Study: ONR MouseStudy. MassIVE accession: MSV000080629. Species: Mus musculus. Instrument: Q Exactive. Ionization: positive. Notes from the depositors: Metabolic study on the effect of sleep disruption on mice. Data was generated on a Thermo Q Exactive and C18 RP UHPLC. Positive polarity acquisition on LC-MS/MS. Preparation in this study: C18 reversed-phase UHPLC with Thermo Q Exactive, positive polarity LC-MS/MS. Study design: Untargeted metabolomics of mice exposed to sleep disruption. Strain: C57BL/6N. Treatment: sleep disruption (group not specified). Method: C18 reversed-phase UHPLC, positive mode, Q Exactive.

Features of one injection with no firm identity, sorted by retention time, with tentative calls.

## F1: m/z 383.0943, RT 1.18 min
52.9508 5
88.9541 6
97.0285 9 C5H5O2+
140.0683 52
157.0497 12 C7H9O4+
185.0421 100 C6H10NaO5+ (C9H10O5 lost)
197.9908 6
221.0424 49 C9H10NaO5+ (C6H10O5 lost)
227.8134 6
232.1326 6
286.3108 6
344.0603 8
383.0925 92 C15H20NaO10+ (precursor)
Call: Best ion formula, uncertain: C15H20NaO10+. Confidence 0.69.

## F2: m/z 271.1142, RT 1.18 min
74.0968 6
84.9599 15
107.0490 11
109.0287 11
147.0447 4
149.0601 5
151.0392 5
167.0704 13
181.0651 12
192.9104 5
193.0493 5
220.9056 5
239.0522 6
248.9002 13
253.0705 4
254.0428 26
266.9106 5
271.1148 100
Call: No formula scored well. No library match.

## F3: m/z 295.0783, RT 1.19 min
69.0339 48 C4H5O+
81.0701 91 C6H9+
85.0284 32 C4H5O2+
87.0442 30 C4H7O2+
97.0285 94 C5H5O2+ (C7H11NaO5 lost)
99.0803 55 C6H11O+ (C6H5NaO6 lost)
115.0389 43 C5H7O3+ (C7H9NaO4 lost)
127.0389 13 C6H7O3+ (C6H9NaO4 lost)
127.0752 100 C7H11O2+ (C5H5NaO5 lost)
133.0495 9 C5H9O4+ (C7H7NaO3 lost)
145.0496 12 C6H9O4+ (C6H7NaO3 lost)
157.0495 7 C7H9O4+ (C5H7NaO3 lost)
163.0603 12 C6H11O5+ (C6H5NaO2 lost)
181.0646 21
241.1061 8
245.1290 8
273.0675 12
295.0779 82 C12H16NaO7+ (precursor)
Call: Best ion formula, uncertain: C12H16NaO7+. Another ion of the same compound would help confirm this. Confidence 0.67.

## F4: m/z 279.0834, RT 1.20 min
61.0289 6 C2H5O2+
69.0339 15 C4H5O+
81.0337 10 C5H5O+ (C7H11NaO5 lost)
81.0701 89 C6H9+ (C6H7NaO6 lost)
82.0734 5
85.0285 79 C4H5O2+ (C8H11NaO4 lost)
97.0284 18 C5H5O2+ (C7H11NaO4 lost)
99.0442 10 C5H7O2+ (C7H9NaO4 lost)
99.0804 100 C6H11O+ (C6H5NaO5 lost)
109.0287 9 C6H5O2+ (C6H11NaO4 lost)
124.0872 5
127.0389 26 C6H7O3+ (C6H9NaO3 lost)
145.0496 28 C6H9O4+ (C6H7NaO2 lost)
149.0235 11 C8H5O3+ (C4H11NaO3 lost)
204.0434 10
227.0919 11 C11H15O5+ (CHNaO lost)
248.0916 10
279.0846 46 C12H16NaO6+ (precursor)
Call: Best ion formula, uncertain: C12H16NaO6+. Confidence 0.61.

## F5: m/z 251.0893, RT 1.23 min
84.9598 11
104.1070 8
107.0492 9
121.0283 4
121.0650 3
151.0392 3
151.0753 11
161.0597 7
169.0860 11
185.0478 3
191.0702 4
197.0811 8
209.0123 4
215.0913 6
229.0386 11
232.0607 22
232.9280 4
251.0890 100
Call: Best ion formula, uncertain: C11H16NaO5+. Another ion of the same compound would help confirm this.

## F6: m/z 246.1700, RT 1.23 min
85.0286 35 C4H5O2+ (C8H19NO2 lost)
93.0700 35 C7H9+ (C5H15NO4 lost)
97.0282 35 C5H5O2+ (C7H19NO2 lost)
107.0491 50 C7H7O+ (C5H17NO3 lost)
119.0855 49 C9H11+ (C3H13NO4 lost)
124.0867 100
137.0598 68
147.0804 59 C10H11O+ (C2H13NO3 lost)
163.0755 52
165.0908 84 C10H13O2+ (C2H11NO2 lost)
175.0756 91
181.0854 69
183.1020 35 C10H15O3+ (C2H9NO lost)
193.0866 65
201.0435 38
211.0963 51
227.0915 80
229.1063 34
Call: Ion C12H24NO4+, likely [M+NH4]+ of C12H20O4; structure open. Confidence 0.77.

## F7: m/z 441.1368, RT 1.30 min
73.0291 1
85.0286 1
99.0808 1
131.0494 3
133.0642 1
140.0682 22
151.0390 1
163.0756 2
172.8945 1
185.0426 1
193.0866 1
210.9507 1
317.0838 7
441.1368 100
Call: By mass alone: 99.0808 C6H11O+, 85.0286 C4H5O2+. No formula scored well. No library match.

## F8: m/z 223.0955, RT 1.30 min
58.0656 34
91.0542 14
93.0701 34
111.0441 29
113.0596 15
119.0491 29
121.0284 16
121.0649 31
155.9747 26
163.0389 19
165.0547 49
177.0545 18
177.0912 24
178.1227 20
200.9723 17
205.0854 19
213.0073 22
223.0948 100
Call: Precursor loses H2O to 205.0854, CH2O2 to 177.0912, C2H6O to 177.0545, C5H8O4 to 91.0542. By mass alone: 121.0649 C8H9O+, 93.0701 C7H9+, 91.0542 C7H7+, 58.0656 C3H8N+. Commonly read as 91.0542 (benzyl or tropylium), though other structures fit. No formula scored well. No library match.
